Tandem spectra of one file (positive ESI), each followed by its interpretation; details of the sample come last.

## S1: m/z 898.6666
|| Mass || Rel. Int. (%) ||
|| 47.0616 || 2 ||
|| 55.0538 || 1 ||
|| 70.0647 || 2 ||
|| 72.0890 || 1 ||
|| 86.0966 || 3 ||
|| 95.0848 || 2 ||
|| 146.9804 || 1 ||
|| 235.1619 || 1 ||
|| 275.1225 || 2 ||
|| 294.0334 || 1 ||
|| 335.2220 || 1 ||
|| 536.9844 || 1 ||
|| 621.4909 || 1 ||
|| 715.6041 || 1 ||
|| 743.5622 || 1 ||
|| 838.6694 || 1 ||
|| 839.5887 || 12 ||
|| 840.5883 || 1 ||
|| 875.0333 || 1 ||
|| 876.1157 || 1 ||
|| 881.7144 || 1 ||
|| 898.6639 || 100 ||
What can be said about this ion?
Ion formula probably C52H94NNaO7P+. Class: Glycerophospholipids. Retention time: 3095 s.
Peaks: 55.0538 C4H7+; 70.0647 C4H8N+; 86.0966 C5H12N+; 95.0848 C7H11+; 335.2220 C20H31O4+; 715.6041 C49H79O3+ loss of C3H15NNaO4P; 838.6694 C49H93NO7P+ loss of C3HNa; 839.5887 C49H85NaO7P+ loss of C3H9N; 840.5883 C48H84NNaO7P+ loss of C4H10; 898.6639 precursor

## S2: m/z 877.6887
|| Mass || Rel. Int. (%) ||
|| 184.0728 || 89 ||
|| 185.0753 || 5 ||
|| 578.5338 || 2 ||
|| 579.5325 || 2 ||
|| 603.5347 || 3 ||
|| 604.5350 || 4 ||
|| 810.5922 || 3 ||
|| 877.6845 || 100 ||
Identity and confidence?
Probably PC O-44:6, C52H94NO7P, as [M+H]+. What was isolated is the M+1 isotope of that ion. Retention time: 3098 s.

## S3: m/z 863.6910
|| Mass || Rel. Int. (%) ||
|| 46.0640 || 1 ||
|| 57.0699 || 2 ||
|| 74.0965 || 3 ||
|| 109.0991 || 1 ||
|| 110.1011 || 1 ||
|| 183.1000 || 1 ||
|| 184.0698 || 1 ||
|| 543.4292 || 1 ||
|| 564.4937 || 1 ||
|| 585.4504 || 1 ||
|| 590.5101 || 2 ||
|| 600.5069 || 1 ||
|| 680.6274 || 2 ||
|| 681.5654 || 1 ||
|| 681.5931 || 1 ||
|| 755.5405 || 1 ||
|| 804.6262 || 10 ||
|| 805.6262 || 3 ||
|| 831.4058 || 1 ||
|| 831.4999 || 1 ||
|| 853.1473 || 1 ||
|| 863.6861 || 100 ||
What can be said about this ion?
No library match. No formula scored well. By mass alone: 74.0965 C4H12N+, 57.0699 C4H9+. Retention time: 3099 s.

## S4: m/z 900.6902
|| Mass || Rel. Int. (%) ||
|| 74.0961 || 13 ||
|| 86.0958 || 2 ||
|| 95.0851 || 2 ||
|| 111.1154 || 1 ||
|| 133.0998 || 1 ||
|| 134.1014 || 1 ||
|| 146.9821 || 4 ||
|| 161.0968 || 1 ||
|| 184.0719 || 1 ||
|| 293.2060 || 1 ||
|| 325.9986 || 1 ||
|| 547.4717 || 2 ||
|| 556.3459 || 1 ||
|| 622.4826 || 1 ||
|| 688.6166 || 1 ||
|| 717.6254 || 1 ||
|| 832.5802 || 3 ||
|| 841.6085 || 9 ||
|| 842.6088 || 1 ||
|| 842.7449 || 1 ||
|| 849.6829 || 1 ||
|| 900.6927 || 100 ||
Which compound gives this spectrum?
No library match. No formula scored well. By mass alone: 95.0851 C7H11+, 86.0958 C5H12N+, 74.0961 C4H12N+. Retention time: 3101 s.

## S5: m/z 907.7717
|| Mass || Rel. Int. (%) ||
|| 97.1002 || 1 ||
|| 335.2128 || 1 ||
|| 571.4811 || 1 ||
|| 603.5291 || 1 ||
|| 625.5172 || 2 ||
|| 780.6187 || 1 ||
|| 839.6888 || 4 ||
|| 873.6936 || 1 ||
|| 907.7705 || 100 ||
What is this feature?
Ion formula probably C57H104NaO6+. Retention time: 3110 s.

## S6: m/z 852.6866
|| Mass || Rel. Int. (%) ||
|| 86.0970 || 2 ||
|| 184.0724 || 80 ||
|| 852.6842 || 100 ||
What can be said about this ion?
Likely formula C50H94NO7P ([M+H]+, ion C50H95NO7P+). Class: Glycerophospholipids. Retention time: 3112 s.
Peaks: 184.0724 C5H15NO4P+; 852.6842 precursor

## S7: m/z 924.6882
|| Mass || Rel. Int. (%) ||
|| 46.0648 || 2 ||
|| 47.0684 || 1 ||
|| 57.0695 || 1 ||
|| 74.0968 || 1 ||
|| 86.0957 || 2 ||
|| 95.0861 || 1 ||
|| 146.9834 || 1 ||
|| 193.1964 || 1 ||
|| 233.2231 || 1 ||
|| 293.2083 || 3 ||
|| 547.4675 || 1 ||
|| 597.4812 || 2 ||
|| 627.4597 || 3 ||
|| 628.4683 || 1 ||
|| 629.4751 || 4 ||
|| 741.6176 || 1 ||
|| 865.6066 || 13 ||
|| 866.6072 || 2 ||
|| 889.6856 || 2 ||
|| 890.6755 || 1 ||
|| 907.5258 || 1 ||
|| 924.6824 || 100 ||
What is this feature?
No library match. No formula scored well. By mass alone: 95.0861 C7H11+, 86.0957 C5H12N+, 74.0968 C4H12N+, 57.0695 C4H9+, 46.0648 C2H8N+. Commonly read as 86.0957 (leucine or isoleucine immonium), though other structures fit. Retention time: 3112 s.

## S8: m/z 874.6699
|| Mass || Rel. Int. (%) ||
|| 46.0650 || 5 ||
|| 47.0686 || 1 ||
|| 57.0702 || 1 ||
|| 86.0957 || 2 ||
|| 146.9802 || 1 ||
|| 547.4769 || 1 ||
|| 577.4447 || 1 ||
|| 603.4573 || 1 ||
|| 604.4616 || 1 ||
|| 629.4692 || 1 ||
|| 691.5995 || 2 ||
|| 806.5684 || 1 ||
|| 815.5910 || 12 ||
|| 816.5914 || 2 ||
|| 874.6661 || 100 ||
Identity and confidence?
Tentatively the lipid PC O-42:4 (C50H94NO7P, [M+Na]+). This ion alone may not settle the call. Retention time: 3114 s.
Peaks: 46.0650 C2H8N+; 57.0702 C4H9+; 86.0957 C5H12N+; 815.5910 C47H85NaO7P+ loss of C3H9N; 874.6661 precursor

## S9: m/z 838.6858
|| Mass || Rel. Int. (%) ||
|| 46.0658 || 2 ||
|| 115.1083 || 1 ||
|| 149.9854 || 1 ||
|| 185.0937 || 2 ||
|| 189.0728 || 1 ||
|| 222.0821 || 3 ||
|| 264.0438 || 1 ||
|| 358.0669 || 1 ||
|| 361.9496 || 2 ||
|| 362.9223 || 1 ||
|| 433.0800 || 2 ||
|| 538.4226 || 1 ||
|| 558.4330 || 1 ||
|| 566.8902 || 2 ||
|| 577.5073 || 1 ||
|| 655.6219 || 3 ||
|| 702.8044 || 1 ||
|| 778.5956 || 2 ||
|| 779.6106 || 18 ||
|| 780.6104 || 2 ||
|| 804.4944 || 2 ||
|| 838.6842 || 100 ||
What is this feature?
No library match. No formula scored well. Losses from the precursor: C3H9N to 779.6106. By mass alone: 46.0658 C2H8N+. Retention time: 3118 s.

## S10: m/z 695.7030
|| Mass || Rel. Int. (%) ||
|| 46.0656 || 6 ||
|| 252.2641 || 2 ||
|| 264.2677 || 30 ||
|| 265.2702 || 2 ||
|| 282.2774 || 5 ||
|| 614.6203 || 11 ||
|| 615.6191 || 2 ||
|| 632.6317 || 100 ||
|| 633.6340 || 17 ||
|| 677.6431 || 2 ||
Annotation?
Likely formula C44H87NO3 ([M+NH4]+, ion C44H91N2O3+). Retention time: 3125 s.
Peaks: 46.0656 C2H8N+; 264.2677 C18H34N+; 282.2774 C18H36NO+; 614.6203 C42H80NO+ loss of C2H11NO2; 632.6317 C42H82NO2+ loss of C2H9NO

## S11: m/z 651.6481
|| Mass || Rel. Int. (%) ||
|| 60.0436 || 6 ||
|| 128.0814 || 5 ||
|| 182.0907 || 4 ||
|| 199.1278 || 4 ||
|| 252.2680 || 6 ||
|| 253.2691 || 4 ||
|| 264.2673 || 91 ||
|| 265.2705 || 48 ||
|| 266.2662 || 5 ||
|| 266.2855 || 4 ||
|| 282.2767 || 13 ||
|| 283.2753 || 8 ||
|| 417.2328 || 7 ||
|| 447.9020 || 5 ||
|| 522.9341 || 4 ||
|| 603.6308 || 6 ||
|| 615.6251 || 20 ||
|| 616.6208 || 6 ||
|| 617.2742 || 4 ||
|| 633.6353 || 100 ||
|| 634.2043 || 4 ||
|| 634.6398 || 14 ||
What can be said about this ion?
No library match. No formula scored well. Losses from the precursor: H2O to 633.6353, 2 H2O to 615.6251. By mass alone: 60.0436 C2H6NO+. Retention time: 3132 s.

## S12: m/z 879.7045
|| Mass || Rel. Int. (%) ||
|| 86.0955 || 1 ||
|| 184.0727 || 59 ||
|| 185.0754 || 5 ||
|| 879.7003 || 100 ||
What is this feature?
Probably PC O-44:5, C52H96NO7P, as [M+H]+. What was isolated is the M+1 isotope of that ion. Retention time: 3140 s.

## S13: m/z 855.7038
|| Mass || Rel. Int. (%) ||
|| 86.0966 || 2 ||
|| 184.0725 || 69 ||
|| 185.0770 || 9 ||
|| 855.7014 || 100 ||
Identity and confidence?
Probably PC O-42:3, C50H96NO7P, as [M+H]+. What was isolated is the M+1 isotope of that ion. Retention time: 3145 s.

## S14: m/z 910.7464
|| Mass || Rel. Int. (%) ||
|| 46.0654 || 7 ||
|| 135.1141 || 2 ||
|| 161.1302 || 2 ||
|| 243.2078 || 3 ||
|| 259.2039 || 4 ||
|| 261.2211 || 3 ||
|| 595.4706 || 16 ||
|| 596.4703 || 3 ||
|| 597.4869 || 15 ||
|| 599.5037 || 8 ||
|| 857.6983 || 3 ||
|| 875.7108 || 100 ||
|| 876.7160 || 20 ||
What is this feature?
Ion formula probably C57H100NO7+. Class: Glycerolipids. Retention time: 3170 s.
Peaks: 259.2039 C18H27O+; 595.4706 C39H63O4+; 597.4869 C39H65O4+; 599.5037 C39H67O4+; 875.7108 C57H95O6+ loss of H2O + NH3

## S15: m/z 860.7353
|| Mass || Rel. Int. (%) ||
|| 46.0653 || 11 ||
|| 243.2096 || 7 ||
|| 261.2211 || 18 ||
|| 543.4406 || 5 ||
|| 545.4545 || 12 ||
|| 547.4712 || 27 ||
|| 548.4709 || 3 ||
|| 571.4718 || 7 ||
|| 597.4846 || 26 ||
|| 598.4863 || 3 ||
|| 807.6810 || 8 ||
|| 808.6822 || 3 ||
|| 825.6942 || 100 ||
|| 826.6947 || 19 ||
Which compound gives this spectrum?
Ion formula probably C53H98NO7+. Retention time: 3174 s.
Peaks: 243.2096 C18H27+; 261.2211 C18H29O+; 543.4406 C35H59O4+; 545.4545 C35H61O4+; 547.4712 C35H63O4+; 571.4718 C37H63O4+; 807.6810 C53H91O5+ loss of 2 H2O + NH3; 825.6942 C53H93O6+ loss of H2O + NH3

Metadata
Organism: Homo sapiens
Instrument: 6545 Q-TOF LC/MS
Title: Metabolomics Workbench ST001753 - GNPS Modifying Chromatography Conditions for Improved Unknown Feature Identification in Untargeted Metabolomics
